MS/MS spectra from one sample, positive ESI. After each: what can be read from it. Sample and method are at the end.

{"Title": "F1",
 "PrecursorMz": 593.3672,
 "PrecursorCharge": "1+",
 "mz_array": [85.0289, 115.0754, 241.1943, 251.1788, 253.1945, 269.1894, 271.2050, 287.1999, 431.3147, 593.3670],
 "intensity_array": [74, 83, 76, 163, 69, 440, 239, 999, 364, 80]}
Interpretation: C33H53O9+; most likely C33H52O9 as [M+H]+. No structure assigned. Class: Steroids and steroid derivatives. (p = 0.73). RT = 289 s.
Annotated peaks: 85.0289 = C4H5O2+; 115.0754 = C6H11O2+; 241.1943 = C18H25+; 251.1788 = C19H23+; 253.1945 = C19H25+; 269.1894 = C19H25O+; 271.2050 = C19H27O+; 287.1999 = C19H27O2+; 431.3147 = C27H43O4+; 593.3670 = C33H53O9+ precursor

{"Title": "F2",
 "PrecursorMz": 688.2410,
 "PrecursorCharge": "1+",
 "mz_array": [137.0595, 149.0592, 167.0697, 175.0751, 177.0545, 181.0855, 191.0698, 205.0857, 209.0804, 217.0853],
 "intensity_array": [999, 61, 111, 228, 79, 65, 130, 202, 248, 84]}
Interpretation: Formula candidates: C37H38NO12+, score 0.12. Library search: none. RT = 287 s

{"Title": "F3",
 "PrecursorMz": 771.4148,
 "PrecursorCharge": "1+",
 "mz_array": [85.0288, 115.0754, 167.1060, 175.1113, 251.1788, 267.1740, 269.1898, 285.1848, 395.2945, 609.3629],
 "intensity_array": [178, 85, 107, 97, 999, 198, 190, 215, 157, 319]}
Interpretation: Best ion formula, uncertain: C39H63O15+. Class: Steroids and steroid derivatives. (p = 0.82). RT = 281 s.
Structure candidates, most likely first: C=C(CCC1(O)OC2CC3C4CC(O)C5CC(OC6OC(CO)C(O)C(O)C6O)CC(O)C5(C)C4CCC3(C)C2C1C)COC1OC(CO)C(O)C(O)C1O as [M+H-H2O]+ (0.07); CC1C2C(CC3C4CC=C5CC(OC6OC(CO)C(O)C(O)C6O)CC(O)C5(C)C4CCC32C)OC12CCC(C)(COC1OC(CO)C(O)C(O)C1O)O2 as [M+H]+ (0.05); CC1CCC2(OC1)OC1CC3C4CCC5CC(OC6OC(CO)C(OC7OC(CO)C(O)C(O)C7O)C(O)C6O)CCC5(C)C4C(=O)C(O)C3(C)C1C2C as [M+H]+ (0.04); none of these (0.84)
Annotated peaks: 85.0288 = C4H5O2+; 115.0754 = C6H11O2+; 167.1060 = C10H15O2+; 175.1113 = C12H15O+; 251.1788 = C19H23+; 267.1740 = C19H23O+; 269.1898 = C19H25O+; 285.1848 = C19H25O2+; 395.2945 = C27H39O2+; 609.3629 = C33H53O10+

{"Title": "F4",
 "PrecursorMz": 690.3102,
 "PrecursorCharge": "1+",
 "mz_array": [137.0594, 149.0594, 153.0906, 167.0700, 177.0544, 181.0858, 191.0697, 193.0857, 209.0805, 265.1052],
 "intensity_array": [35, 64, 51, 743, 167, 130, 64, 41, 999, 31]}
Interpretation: C35H48NO13+; most likely C35H44O13 as [M+NH4]+. No structure assigned. (p = 0.90). RT = 289 s.
Annotated peaks: 149.0594 = C9H9O2+; 153.0906 = C9H13O2+; 167.0700 = C9H11O3+; 177.0544 = C10H9O3+; 181.0858 = C10H13O3+; 191.0697 = C11H11O3+; 193.0857 = C11H13O3+; 209.0805 = C11H13O4+

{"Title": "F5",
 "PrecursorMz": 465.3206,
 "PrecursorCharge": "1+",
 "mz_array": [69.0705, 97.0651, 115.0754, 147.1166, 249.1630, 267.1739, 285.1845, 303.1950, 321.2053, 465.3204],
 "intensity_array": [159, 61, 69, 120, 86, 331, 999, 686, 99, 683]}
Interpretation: Composition C27H45O6+; not identified further. May be an in-source fragment. RT = 285 s

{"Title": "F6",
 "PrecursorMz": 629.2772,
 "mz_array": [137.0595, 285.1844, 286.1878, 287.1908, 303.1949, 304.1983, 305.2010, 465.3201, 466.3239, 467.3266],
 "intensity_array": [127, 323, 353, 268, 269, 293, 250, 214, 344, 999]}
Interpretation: Best ion formula, uncertain: C30H45O14+. This scan alone may not settle the call. Some main peaks are unassigned, so the spectrum may be mixed. RT = 285 s

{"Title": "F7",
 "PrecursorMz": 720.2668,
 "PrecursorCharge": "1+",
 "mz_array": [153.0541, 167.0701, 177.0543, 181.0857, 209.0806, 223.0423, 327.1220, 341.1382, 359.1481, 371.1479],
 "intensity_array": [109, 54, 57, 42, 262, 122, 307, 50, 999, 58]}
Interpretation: Best ion formula, uncertain: C31H46NO18+. This scan alone may not settle the call. (p = 0.60). RT = 281 s.
Structure candidates for C31H42O18 [M+NH4]+, most likely first: CC=C1C(OC2OC(CO)C(O)C(O)C2O)OC=C(C(=O)OC)C1CC(=O)OCCc1ccc(O)c(OC2OC(CO)C(O)C(O)C2O)c1 (0.14); CC=C1C(OC2OC(CO)C(O)C(O)C2O)OC=C(C(=O)OC)C1CC(=O)OCCc1ccc(OC2OC(CO)C(O)C(O)C2O)c(O)c1 (0.07); none of these (0.79)
Annotated peaks: 153.0541 = C8H9O3+; 167.0701 = C9H11O3+; 177.0543 = C10H9O3+; 181.0857 = C10H13O3+; 209.0806 = C11H13O4+; 327.1220 = C19H19O5+; 341.1382 = C20H21O5+; 359.1481 = C20H23O6+; 371.1479 = C21H23O6+

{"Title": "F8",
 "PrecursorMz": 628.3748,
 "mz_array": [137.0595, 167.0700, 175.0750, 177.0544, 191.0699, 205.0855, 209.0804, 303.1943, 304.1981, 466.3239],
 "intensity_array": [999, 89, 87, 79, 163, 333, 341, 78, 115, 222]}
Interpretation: C33H55O11+; most likely C33H54O11 as [M+H]+. No structure assigned. The selected precursor is its M+1 isotope peak. (p = 0.72). RT = 280 s

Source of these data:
Source: Clivia miniata
Mass spectrometer: Orbitrap Fusion
Study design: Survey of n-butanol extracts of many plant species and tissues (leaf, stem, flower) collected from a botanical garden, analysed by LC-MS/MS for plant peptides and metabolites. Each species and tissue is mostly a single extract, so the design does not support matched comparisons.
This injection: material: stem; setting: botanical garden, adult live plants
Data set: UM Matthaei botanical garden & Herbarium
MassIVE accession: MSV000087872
